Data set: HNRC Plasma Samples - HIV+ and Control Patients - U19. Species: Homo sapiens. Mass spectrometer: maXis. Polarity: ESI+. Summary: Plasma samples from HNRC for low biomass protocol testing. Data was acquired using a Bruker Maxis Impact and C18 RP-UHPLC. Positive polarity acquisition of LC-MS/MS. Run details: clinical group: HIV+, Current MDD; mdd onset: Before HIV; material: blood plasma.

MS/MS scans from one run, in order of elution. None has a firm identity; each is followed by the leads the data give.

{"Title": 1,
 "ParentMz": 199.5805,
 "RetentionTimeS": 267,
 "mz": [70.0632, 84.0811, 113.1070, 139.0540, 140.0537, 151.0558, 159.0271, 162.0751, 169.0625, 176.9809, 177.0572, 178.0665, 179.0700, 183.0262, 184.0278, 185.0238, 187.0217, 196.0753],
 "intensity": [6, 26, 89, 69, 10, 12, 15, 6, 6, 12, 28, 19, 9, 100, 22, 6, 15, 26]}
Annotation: Formula: undetermined. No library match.

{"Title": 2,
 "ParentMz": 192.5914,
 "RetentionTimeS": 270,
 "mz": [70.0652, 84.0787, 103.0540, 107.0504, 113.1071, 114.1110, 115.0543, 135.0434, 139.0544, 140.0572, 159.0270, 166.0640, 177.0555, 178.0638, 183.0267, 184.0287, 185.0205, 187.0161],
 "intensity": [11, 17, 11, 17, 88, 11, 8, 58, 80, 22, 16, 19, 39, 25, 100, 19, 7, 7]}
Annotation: Formula: undetermined. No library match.

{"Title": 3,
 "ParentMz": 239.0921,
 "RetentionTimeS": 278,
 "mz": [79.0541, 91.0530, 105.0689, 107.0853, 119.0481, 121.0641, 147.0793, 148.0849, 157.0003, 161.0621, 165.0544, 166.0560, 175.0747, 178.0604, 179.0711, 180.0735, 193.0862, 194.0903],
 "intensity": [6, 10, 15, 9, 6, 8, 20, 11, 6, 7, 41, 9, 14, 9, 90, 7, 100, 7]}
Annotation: Neutral losses: CH2O2 to 193.0862, C2H4O2 to 179.0711, CH2O2 + H2O to 175.0747. C12H15O5+; most likely C12H14O5 as [M+H]+. No structure assigned. A better scan would help confirm this.

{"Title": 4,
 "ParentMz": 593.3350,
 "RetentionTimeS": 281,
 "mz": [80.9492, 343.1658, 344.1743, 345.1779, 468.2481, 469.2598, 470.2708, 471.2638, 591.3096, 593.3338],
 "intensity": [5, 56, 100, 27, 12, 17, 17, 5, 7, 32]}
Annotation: Fragments: 468.2481 C26H34N3O5+, 344.1743 C22H22N3O+, 343.1658 C19H23N2O4+. C33H45N4O6+; most likely C33H44N4O6 as [M+H]+. No structure assigned. Likely class: Tetrapyrroles and derivatives.
Ranked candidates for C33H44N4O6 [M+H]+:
0.12 CCC1=C(C)C(=O)NC1CC1=NC(=Cc2[nH]c(CC3NC(=O)C(CC)C3C)c(C)c2CCC(=O)O)C(CCC(=O)O)=C1C (in silico)
0.04 CCC=C(C)C(Cc1[nH]c(C=C2N=C(CC3NC(=O)C(C)=C3CC)C(C)=C2CCC(=O)O)c(CCC(=O)O)c1C)NC=O
0.84 none of these

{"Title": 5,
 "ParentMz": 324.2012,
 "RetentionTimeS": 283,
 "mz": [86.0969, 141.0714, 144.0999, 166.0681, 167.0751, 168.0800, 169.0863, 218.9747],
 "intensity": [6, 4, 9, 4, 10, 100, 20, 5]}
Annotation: Fragments with one fitting formula: 86.0969 C5H12N+. Candidate ion formulas, none certain: C14H30NO7+, score 0.15. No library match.

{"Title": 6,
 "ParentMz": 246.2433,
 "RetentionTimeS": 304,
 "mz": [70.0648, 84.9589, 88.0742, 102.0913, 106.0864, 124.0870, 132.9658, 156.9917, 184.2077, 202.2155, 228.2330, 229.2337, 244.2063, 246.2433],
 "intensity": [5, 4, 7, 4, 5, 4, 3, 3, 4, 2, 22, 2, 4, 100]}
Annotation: Neutral losses: H2O to 228.2330. Composition C14H32NO2+; not identified further. A better scan would help confirm this.

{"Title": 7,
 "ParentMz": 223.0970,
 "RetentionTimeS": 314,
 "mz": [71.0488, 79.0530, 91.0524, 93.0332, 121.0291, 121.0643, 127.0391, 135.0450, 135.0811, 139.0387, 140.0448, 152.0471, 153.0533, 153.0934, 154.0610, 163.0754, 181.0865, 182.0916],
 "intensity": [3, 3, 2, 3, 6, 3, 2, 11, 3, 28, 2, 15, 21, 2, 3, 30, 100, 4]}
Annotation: Neutral losses: C2H2O to 181.0865, C2H4O2 to 163.0754. Main product ions: 181.0865 C10H13O3+, 163.0754 C10H11O2+, 139.0387 C7H7O3+. Composition C12H15O4+; not identified further. Likely class: Fatty Acyls.
Ranked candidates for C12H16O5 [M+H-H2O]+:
0.30 CMPF, CCCc1oc(CCC(=O)O)c(C(=O)O)c1C
0.70 none of these

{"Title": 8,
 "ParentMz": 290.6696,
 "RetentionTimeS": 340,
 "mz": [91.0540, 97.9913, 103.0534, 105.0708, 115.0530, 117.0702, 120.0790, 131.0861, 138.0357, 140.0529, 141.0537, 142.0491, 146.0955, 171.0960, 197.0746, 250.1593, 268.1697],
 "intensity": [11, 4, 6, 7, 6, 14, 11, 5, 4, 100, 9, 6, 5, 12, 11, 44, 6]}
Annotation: Formula: undetermined. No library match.

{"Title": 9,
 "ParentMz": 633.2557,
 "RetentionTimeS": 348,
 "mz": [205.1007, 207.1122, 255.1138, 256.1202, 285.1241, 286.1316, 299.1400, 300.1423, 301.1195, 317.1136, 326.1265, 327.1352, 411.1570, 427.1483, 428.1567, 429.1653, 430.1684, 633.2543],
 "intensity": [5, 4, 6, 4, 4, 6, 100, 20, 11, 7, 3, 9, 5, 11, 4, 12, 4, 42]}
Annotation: Peaks explained: 429.1653 C22H25N2O7+, 427.1483 C22H23N2O7+, 317.1136 C16H17N2O5+, 299.1400 C17H19N2O3+. Ion formula probably C33H37N4O9+.

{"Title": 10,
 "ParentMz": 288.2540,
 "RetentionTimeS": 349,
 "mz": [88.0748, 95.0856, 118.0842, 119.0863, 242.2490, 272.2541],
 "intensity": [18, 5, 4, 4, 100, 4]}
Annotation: Composition C16H34NO3+; not identified further.

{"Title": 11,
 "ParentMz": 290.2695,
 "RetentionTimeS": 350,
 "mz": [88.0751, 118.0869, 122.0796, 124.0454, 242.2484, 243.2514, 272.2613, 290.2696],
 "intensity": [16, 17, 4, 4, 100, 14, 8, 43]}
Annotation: C16H36NO3+; most likely C16H35NO3 as [M+H]+. No structure assigned. Likely class: Organonitrogen compounds.
Ranked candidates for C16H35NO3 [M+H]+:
0.46 N,N-bis(2-hydroxyethyl)dodecan-1-amine oxide, CCCCCCCCCCCC[N+]([O-])(CCO)CCO
0.54 none of these

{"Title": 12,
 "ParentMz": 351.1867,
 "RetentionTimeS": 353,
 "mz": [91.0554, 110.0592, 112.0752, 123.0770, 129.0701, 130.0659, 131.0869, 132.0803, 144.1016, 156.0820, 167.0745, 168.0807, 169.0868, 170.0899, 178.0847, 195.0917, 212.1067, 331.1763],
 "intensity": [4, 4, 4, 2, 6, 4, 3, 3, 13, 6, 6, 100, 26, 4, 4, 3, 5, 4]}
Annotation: Fragments with one fitting formula: 144.1016 C7H14NO2+, 129.0701 C10H9+. Formula: undetermined. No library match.

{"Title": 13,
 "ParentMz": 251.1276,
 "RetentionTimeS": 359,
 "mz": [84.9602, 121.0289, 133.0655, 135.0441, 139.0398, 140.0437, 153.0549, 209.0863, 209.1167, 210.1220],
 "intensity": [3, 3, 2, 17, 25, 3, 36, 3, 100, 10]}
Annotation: Neutral losses: C2H2O to 209.1167. C14H19O4+; most likely C14H18O4 as [M+H]+. No structure assigned.

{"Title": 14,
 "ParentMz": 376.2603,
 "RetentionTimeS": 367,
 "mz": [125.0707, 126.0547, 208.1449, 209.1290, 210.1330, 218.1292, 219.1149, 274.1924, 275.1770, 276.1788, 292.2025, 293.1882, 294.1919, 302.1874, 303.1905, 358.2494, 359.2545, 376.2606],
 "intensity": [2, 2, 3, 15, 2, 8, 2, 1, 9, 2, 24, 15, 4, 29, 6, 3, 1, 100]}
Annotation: Neutral losses: H2O to 358.2494. Fragment formulas: 292.2025 C16H26N3O2+, 209.1290 C11H17N2O2+. Likely CC(C)(C)C(=O)Nc1cc(NC(=O)C(C)(C)C)cc(NC(=O)C(C)(C)C)c1 (C21H33N3O3, [M+H]+). Likely class: Benzene and substituted derivatives.
Ranked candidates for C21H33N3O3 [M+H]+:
0.71 CC(C)(C)C(=O)Nc1cc(NC(=O)C(C)(C)C)cc(NC(=O)C(C)(C)C)c1
0.29 none of these

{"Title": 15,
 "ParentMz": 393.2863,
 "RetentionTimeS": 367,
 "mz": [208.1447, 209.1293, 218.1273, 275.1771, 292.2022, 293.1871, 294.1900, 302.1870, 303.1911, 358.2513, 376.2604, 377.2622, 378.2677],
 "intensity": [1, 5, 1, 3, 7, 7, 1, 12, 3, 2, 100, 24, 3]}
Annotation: Tentatively CC(C)(C)C(=O)Nc1cc(NC(=O)C(C)(C)C)cc(NC(=O)C(C)(C)C)c1 (C21H33N3O3, [M+NH4]+). Likely class: Benzene and substituted derivatives.
Ranked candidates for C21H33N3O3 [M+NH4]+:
0.67 CC(C)(C)C(=O)Nc1cc(NC(=O)C(C)(C)C)cc(NC(=O)C(C)(C)C)c1
0.05 N-[3,5-bis(2-methylbutanoylamino)phenyl]-2-methylbutanamide, CCC(C)C(=O)Nc1cc(NC(=O)C(C)CC)cc(NC(=O)C(C)CC)c1
0.28 none of these

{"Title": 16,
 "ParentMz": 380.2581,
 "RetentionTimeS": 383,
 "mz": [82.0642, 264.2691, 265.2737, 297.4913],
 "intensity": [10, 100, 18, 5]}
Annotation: Ion formula probably C18H39NO5P+. A better scan would help confirm this. Much of the strong signal is not assigned to this ion.

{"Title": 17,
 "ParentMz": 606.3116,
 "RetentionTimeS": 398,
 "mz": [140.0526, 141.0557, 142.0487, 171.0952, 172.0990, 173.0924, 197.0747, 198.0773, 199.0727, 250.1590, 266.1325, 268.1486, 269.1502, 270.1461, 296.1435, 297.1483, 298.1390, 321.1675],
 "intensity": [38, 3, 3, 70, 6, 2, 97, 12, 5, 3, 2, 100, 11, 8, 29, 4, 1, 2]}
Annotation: Likely CC(C)c1nc(CN(C)C(=O)NC(C(=O)NC(Cc2ccccc2)CC2OC(=O)NC2Cc2ccccc2)C(C)C)cs1 (C33H43N5O4S, [M+H]+).
Ranked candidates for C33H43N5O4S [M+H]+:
0.77 CC(C)c1nc(CN(C)C(=O)NC(C(=O)NC(Cc2ccccc2)CC2OC(=O)NC2Cc2ccccc2)C(C)C)cs1
0.23 none of these

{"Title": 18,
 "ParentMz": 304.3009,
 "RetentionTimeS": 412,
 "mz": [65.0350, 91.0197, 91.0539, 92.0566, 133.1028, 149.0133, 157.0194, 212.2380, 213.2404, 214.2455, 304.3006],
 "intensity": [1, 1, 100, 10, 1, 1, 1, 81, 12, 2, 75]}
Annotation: [M]+ of C21H38N; probably Benzododecinium, CCCCCCCCCCCC[N+](C)(C)Cc1ccccc1 or a near isomer. Likely class: Benzene and substituted derivatives. A better scan would help confirm this.
Ranked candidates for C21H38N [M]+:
0.87 Benzododecinium, CCCCCCCCCCCC[N+](C)(C)Cc1ccccc1
0.13 none of these

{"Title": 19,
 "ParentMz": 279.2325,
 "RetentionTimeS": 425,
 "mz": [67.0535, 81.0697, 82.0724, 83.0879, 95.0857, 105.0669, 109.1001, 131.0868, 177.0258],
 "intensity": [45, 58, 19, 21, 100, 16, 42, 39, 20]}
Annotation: Composition C18H31O2+; not identified further. A better scan would help confirm this.

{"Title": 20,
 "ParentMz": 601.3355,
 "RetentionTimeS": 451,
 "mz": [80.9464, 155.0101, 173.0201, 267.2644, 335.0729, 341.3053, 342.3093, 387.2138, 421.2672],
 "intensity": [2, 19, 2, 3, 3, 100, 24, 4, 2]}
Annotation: Fragments: 341.3053 C21H41O3+, 155.0101 C3H8O5P+. Likely the lipid LPI 18:0 (C27H53O12P, [M+H]+).

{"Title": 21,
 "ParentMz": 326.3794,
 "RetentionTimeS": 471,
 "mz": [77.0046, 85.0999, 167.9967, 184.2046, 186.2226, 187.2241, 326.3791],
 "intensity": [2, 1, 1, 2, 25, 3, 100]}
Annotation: Composition C22H48N+; not identified further. A better scan would help confirm this.

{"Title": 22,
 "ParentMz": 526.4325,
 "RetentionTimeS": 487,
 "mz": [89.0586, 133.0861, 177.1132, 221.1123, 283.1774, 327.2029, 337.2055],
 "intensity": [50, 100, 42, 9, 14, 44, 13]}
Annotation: C27H60NO8+; most likely C27H56O8 as [M+NH4]+. No structure assigned. Likely class: Organooxygen compounds. A better scan would help confirm this.
Ranked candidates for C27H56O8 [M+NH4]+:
0.16 CCCCCCCCCCCCCOCCOCCOCCOCCOCCOCCOCCO
0.05 CCCCCCCCCCCC(C)OCCOCCOCCOCCOCCOCCOCCO (in silico)
0.79 none of these

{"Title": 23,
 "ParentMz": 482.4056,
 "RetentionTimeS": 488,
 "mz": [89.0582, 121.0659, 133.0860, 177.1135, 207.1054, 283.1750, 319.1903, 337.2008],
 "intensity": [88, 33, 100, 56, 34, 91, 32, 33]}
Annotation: Ion formula probably C25H56NO7+. The call may need more than this one scan.

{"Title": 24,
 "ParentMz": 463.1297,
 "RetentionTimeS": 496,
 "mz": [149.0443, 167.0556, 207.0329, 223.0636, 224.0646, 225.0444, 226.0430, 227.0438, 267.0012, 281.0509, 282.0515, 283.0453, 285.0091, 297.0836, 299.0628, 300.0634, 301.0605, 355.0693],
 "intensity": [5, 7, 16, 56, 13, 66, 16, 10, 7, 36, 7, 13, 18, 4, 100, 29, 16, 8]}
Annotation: Formula: undetermined. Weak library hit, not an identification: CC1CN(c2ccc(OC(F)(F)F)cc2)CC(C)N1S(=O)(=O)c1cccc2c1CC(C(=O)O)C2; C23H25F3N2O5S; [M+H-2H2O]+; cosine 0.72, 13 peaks.

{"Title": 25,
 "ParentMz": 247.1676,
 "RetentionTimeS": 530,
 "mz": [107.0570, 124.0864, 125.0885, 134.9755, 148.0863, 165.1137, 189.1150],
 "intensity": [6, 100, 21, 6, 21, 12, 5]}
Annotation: Ion formula probably C12H19N6+.
